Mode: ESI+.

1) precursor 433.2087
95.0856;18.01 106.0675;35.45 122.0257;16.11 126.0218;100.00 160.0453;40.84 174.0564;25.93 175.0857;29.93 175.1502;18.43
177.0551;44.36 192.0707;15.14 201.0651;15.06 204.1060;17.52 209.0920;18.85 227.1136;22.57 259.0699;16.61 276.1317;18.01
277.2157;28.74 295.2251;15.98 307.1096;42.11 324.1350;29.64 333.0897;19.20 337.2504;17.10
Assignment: Low-mass fragments fit 95.0856 C7H11+. Observed at 4.6 min.

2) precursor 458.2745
84.0467;21.53 86.0958;38.55 [C5H12N+] 93.0680;18.37 107.0886;26.29 117.0674;13.54 119.0861;10.53 [C9H11+] 120.0822;14.49 130.0503;55.66 [C5H8NO3+]
132.1024;100.00 [C6H14NO2+] 133.0996;51.56 135.1165;60.50 [C10H15+] 149.1342;54.10 151.1177;14.01 151.1470;14.81 [C11H19+] 159.1175;15.28 [C12H15+] 177.0503;12.19
177.1281;16.08 [C12H17O+] 199.1792;14.49 262.2130;11.24 308.2208;20.83 [C18H30NO3+] 326.2294;11.48 389.2496;15.76
Assignment: Ion formula C23H40NO8+; adduct and structure open. Likely class: Carboxylic acids and derivatives. This scan alone may not settle the call. Estimated probability 0.96. Observed at 4.7 min.

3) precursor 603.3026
116.0713;10.02 [C5H10NO2+] 120.0794;12.59 174.0562;4.29 182.0814;7.46 [C9H12NO3+] 199.1099;5.50 200.0887;27.05 [C4H14N3O6+] 227.1030;11.33 [C10H15N2O4+] 228.0909;13.24
229.0841;4.94 263.1376;26.49 [C14H19N2O3+] 269.1491;3.59 295.1664;4.71 [C15H23N2O4+] 299.1303;3.78 313.1753;100.00 [C15H25N2O5+] 314.1729;13.15 323.1552;6.25
341.1733;28.66 [C21H25O4+] 342.1706;8.06 [C20H24NO4+] 343.1822;5.64 [C11H27N4O8+] 462.2572;5.41 486.2381;4.43 [C29H32N3O4+] 555.2438;3.59
Assignment: Ion C30H43N4O9+, likely [M+H]+ of C30H42N4O9; structure open. This scan alone may not settle the call. Estimated probability 0.88. Observed at 4.5 min.

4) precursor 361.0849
166.0647;3.95 182.0595;11.99 [C12H8NO+] 183.0651;3.95 194.0594;6.17 [C13H8NO+] 228.0465;100.00 [C13H10NOS+] 229.0488;12.28 230.0444;3.40
Assignment: Ion C17H17N2O5S+, likely [M+H]+ of C17H16N2O5S; structure open. Estimated probability 0.79. Observed at 4.6 min.

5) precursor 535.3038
106.0685;12.07 [C4H12NS+] 126.0221;15.28 [C2H8NO3S+] 133.1015;15.28 [C10H13+] 135.1180;13.83 137.0984;9.41 144.1016;33.91 [C7H14NO2+] 147.0432;10.74 [C9H7O2+] 147.1145;15.98
151.1146;10.86 157.1064;10.74 160.0443;10.61 203.1786;9.16 [C15H23+] 231.1704;22.62 [C11H23N2O3+] 249.1835;29.00 [C16H25O2+] 250.1813;19.34 [C15H24NO2+] 333.2070;8.72 [C17H33O4S+]
337.2559;8.84 [C21H37OS+] 359.2272;12.45 [C22H33NOS+•] 409.3173;12.89 [C21H45O7+] 410.2891;100.00 [C23H40NO5+] 411.2933;22.49 535.3068;68.41 [C25H47N2O8S+ (precursor)]
Assignment: Ion C25H47N2O8S+, likely [M+H]+ of C25H46N2O8S; structure open. This scan alone may not settle the call. Estimated probability 0.76. Observed at 4.7 min.
Ranked candidates for C25H46N2O8S [M+H]+: 16% C[N+](C)(C)CC(CC(=O)[O-])OC(=O)CCCCCCCC=CCCCCCC(=O)NCCS(=O)(=O)O (in silico); 84% other

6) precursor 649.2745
120.0807;4.27 [C8H10N+] 167.0706;21.59 [C9H11O3+] 177.0529;43.16 191.0725;6.87 201.0538;65.48 [C12H9O3+] 202.0594;6.26 213.0529;28.03 231.0627;13.31
303.0660;17.65 [C19H11O4+] 304.0727;6.64 307.0965;7.17 [C19H15O4+] 320.0592;4.57 [C11H14NO10+] 335.0912;73.83 [C20H15O5+] 336.0916;17.86 337.1102;4.37 355.1103;20.06 [C27H15O+]
356.1172;6.34 367.1159;100.00 [C21H19O6+] 368.1203;20.10 369.1205;5.43 385.1237;9.97 [C16H21N2O9+] 473.2183;6.51 [C26H33O8+]
Assignment: Ion C35H41N2O10+, likely [M+H]+ of C35H40N2O10; structure open. Estimated probability 0.84. Observed at 4.7 min.
Ranked candidates for C35H40N2O10 [M+H]+: 10% COc1cc(C=CC(=O)NCCCCNC(=O)C=Cc2cc(OC)c3c(c2)C(CO)C(c2cc(OC)c(O)c(OC)c2)O3)ccc1O (in silico); 90% other

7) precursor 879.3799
145.0280;6.70 [C9H5O2+] 177.0543;100.00 [C10H9O3+] 178.0583;9.97 248.1221;3.07 265.1530;8.72 [C14H21N2O3+] 323.0891;20.03 324.0951;3.36 341.1093;3.96
411.1901;14.06 [C23H27N2O5+] 439.1837;45.00 440.1879;11.87 587.2374;9.42 615.2324;49.95 616.2346;14.65 617.2378;3.91 879.3743;3.17 [C48H55N4O12+ (precursor)]
Assignment: Ion C48H55N4O12+, likely [M+H]+ of C48H54N4O12; structure open. Estimated probability 0.74. Observed at 4.7 min.

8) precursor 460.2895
81.0685;9.79 84.0439;25.76 [C4H6NO+] 102.0554;32.67 [C4H8NO2+] 103.0572;10.36 105.0704;11.82 [C8H9+] 107.0859;12.02 [C8H11+] 121.0997;8.71 125.0980;10.55
126.0221;26.25 130.0489;100.00 [C5H8NO3+] 133.0979;10.68 143.0856;13.85 [C11H11+] 148.0614;67.09 161.1281;8.90 165.1239;12.78 169.1009;9.34 [C13H13+]
185.1326;9.98 [C14H17+] 199.1483;23.33 [C15H19+] 227.1391;13.22 227.1800;10.30 [C17H23+] 228.0503;19.01 [C9H10NO6+] 277.2164;11.00 [C18H29O2+]
Assignment: Ion formula probably C23H42NO8+. This scan alone may not settle the call. Estimated probability 0.88. Observed at 4.6 min.

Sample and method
Species: Mus musculus
Instrument: maXis
Preparation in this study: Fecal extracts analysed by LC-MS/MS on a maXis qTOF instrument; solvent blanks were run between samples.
Time: week 1
Method: maXis qTOF, LC-MS/MS
Treatment: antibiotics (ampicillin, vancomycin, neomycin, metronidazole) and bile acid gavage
Material: feces
Project: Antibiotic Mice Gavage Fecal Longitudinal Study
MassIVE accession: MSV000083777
